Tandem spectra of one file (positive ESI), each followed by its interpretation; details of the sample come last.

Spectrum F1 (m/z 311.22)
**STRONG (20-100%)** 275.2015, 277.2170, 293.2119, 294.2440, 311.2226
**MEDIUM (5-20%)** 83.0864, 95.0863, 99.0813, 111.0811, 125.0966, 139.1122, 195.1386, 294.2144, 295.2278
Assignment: By mass alone: 111.0811 C7H11O+, 99.0813 C6H11O+, 95.0863 C7H11+, 83.0864 C6H11+. RT = 1.5 min

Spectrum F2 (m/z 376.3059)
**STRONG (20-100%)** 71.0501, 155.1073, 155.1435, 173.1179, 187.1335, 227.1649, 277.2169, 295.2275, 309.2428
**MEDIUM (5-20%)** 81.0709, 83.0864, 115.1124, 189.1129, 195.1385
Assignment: By mass alone: 173.1179 C9H17O3+, 155.1435 C10H19O+, 155.1073 C9H15O2+, 115.1124 C7H15O+, 83.0864 C6H11+. RT = 1.5 min

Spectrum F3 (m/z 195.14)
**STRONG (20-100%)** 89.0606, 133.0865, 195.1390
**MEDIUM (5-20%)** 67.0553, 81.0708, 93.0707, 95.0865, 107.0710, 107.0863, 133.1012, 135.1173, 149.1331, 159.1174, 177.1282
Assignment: By mass alone: 149.1331 C11H17+, 135.1173 C10H15+, 107.0863 C8H11+, 95.0865 C7H11+, 93.0707 C7H9+, 89.0606 C4H9O2+. Often a marker: 89.0606 (polyethylene glycol unit); isomers are possible. RT = 1.6 min

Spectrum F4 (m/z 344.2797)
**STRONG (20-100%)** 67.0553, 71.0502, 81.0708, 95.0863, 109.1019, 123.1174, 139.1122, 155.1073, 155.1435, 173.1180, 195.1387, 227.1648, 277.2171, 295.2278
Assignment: By mass alone: 173.1180 C9H17O3+, 155.1435 C10H19O+, 155.1073 C9H15O2+, 139.1122 C9H15O+, 123.1174 C9H15+, 109.1019 C8H13+, 95.0863 C7H11+. RT = 1.2 min

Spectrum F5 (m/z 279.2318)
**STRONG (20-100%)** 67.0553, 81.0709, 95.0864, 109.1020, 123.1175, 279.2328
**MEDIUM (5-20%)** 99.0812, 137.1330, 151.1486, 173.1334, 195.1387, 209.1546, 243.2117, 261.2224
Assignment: By mass alone: 151.1486 C11H19+, 137.1330 C10H17+, 123.1175 C9H15+, 109.1020 C8H13+, 99.0812 C6H11O+, 95.0864 C7H11+. RT = 1.4 min

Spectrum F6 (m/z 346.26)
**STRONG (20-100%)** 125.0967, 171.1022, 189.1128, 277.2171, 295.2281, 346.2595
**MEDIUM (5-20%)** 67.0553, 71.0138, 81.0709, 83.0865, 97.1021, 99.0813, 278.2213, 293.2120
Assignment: By mass alone: 171.1022 C9H15O3+, 125.0967 C8H13O+, 99.0813 C6H11O+, 97.1021 C7H13+. RT = 1.6 min

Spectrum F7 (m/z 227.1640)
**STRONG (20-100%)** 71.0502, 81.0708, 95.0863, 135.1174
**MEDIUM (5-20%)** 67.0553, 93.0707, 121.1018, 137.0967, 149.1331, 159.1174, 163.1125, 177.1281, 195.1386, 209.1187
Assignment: By mass alone: 149.1331 C11H17+, 137.0967 C9H13O+, 135.1174 C10H15+, 121.1018 C9H13+, 95.0863 C7H11+, 93.0707 C7H9+. RT = 1.6 min

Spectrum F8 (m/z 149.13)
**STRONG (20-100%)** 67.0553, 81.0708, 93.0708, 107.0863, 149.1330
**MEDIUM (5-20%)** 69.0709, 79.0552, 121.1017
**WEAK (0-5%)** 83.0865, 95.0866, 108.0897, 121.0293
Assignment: By mass alone: 83.0865 C6H11+. RT = 1.3 min

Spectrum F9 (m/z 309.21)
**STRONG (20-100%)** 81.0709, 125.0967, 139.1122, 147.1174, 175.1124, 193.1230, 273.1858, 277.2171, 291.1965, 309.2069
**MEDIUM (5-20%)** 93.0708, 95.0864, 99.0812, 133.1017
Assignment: By mass alone: 147.1174 C11H15+, 133.1017 C10H13+, 99.0812 C6H11O+, 95.0864 C7H11+, 93.0708 C7H9+. RT = 1.5 min

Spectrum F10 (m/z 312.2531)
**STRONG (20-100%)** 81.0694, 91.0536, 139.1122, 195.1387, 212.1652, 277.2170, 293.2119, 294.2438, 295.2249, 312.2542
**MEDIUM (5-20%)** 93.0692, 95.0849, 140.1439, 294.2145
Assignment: By mass alone: 140.1439 C9H18N+, 139.1122 C9H15O+. RT = 1.3 min

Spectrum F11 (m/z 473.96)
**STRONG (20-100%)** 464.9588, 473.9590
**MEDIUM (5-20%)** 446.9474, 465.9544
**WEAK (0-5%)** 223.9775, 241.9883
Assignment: Likely inorganic or metal-containing ion. (p = 0.80). RT = 1.1 min

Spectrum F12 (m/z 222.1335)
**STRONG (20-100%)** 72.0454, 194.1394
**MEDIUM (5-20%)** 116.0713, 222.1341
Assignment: By mass alone: 116.0713 C5H10NO2+. RT = 1.6 min

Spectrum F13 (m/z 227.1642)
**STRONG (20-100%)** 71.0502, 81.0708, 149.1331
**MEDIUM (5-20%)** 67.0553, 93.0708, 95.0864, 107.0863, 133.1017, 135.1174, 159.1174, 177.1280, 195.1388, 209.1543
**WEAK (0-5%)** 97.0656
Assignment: By mass alone: 149.1331 C11H17+, 135.1174 C10H15+, 107.0863 C8H11+, 95.0864 C7H11+, 93.0708 C7H9+. RT = 1.2 min

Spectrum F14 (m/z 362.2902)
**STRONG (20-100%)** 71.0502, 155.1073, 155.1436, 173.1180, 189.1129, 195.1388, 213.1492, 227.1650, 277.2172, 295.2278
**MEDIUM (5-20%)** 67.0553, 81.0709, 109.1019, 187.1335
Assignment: By mass alone: 173.1180 C9H17O3+, 155.1436 C10H19O+, 155.1073 C9H15O2+, 109.1019 C8H13+. RT = 1.5 min

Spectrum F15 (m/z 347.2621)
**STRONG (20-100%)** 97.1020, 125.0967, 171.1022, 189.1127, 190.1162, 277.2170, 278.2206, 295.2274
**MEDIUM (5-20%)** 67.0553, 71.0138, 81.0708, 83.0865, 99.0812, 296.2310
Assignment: By mass alone: 125.0967 C8H13O+, 99.0812 C6H11O+, 97.1020 C7H13+, 83.0865 C6H11+, 81.0708 C6H9+. RT = 1.3 min

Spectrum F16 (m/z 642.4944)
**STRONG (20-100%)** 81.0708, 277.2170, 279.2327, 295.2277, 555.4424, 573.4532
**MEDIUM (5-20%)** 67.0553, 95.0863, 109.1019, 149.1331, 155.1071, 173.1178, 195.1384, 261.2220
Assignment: By mass alone: 173.1178 C9H17O3+, 155.1071 C9H15O2+, 149.1331 C11H17+, 109.1019 C8H13+, 95.0863 C7H11+. RT = 1.4 min

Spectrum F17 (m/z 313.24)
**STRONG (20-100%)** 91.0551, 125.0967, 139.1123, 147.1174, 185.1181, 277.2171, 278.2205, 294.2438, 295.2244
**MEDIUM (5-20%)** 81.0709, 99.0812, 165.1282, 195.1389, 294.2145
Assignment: By mass alone: 165.1282 C11H17O+, 99.0812 C6H11O+, 91.0551 C7H7+. Often a marker: 91.0551 (benzyl or tropylium); isomers are possible. RT = 1.3 min

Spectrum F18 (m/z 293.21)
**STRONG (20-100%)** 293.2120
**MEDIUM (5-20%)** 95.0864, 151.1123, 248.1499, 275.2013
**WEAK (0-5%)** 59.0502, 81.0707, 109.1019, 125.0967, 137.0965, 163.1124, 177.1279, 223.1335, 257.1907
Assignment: By mass alone: 163.1124 C11H15O+, 151.1123 C10H15O+, 137.0965 C9H13O+, 125.0967 C8H13O+, 109.1019 C8H13+, 95.0864 C7H11+, 81.0707 C6H9+. RT = 1.4 min

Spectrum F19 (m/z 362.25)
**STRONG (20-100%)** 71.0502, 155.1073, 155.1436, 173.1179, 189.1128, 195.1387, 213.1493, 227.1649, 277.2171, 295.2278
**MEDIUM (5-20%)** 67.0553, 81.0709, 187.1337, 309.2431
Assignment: By mass alone: 155.1436 C10H19O+, 155.1073 C9H15O2+. RT = 1.5 min

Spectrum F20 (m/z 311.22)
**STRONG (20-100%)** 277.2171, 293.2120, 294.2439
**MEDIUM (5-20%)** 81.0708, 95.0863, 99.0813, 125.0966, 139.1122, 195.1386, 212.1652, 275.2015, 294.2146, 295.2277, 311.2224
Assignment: By mass alone: 99.0813 C6H11O+, 95.0863 C7H11+. RT = 1.3 min

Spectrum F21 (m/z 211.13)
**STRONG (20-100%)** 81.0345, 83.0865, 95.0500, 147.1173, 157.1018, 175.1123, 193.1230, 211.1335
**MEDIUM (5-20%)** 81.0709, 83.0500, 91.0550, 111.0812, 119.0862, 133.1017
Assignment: By mass alone: 83.0865 C6H11+. RT = 1.3 min

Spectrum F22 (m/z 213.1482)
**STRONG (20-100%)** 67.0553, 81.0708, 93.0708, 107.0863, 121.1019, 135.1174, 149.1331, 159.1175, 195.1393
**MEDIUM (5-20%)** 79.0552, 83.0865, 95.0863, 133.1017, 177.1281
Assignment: By mass alone: 149.1331 C11H17+, 135.1174 C10H15+, 121.1019 C9H13+, 107.0863 C8H11+, 95.0863 C7H11+, 93.0708 C7H9+. RT = 1.3 min

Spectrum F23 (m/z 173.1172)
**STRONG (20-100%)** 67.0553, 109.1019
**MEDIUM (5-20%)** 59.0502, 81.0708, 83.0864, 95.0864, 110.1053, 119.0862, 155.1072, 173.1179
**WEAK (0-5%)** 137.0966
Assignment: By mass alone: 155.1072 C9H15O2+, 109.1019 C8H13+, 95.0864 C7H11+, 83.0864 C6H11+, 81.0708 C6H9+. RT = 1.3 min

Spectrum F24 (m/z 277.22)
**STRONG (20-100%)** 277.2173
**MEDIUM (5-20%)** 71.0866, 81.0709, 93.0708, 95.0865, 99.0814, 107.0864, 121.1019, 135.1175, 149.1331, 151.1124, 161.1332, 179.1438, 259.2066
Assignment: Not annotated. RT = 1.4 min

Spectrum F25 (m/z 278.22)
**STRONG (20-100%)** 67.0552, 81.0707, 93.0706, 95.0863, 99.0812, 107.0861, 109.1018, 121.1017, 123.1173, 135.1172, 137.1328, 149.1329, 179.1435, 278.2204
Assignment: By mass alone: 137.1328 C10H17+, 123.1173 C9H15+, 109.1018 C8H13+, 99.0812 C6H11O+, 95.0863 C7H11+, 81.0707 C6H9+. RT = 1.4 min

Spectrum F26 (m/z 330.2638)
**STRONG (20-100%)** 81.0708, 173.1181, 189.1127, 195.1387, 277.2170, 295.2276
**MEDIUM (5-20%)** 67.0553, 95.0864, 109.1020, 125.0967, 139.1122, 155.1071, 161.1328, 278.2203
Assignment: By mass alone: 173.1181 C9H17O3+, 155.1071 C9H15O2+, 139.1122 C9H15O+, 125.0967 C8H13O+, 109.1020 C8H13+, 95.0864 C7H11+. RT = 1.5 min

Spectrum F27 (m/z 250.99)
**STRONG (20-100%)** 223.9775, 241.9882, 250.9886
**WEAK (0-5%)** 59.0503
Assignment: Likely inorganic or metal-containing ion. (p = 0.80). RT = 1.2 min

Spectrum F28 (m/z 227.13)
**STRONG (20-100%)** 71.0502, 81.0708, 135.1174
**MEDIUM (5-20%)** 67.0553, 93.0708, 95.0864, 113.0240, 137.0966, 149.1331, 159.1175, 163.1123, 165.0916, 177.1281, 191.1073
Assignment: By mass alone: 163.1123 C11H15O+, 159.1175 C12H15+, 149.1331 C11H17+, 137.0966 C9H13O+, 135.1174 C10H15+, 113.0240 C5H5O3+, 95.0864 C7H11+, 93.0708 C7H9+. RT = 1.3 min

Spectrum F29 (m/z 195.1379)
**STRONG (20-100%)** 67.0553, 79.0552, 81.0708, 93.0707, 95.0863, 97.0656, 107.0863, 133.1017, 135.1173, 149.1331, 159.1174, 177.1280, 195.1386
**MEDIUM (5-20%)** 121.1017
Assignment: By mass alone: 149.1331 C11H17+, 135.1173 C10H15+, 133.1017 C10H13+, 121.1017 C9H13+, 107.0863 C8H11+, 97.0656 C6H9O+, 95.0863 C7H11+, 93.0707 C7H9+, 81.0708 C6H9+, 79.0552 C6H7+. RT = 1.2 min

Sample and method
Acquired on: Q Exactive
Preparation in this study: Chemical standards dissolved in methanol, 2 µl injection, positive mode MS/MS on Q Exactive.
Run type: standard
Material: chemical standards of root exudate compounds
Extract: methanol
Method: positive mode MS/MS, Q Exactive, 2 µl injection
Study: Library of exudate compounds
MassIVE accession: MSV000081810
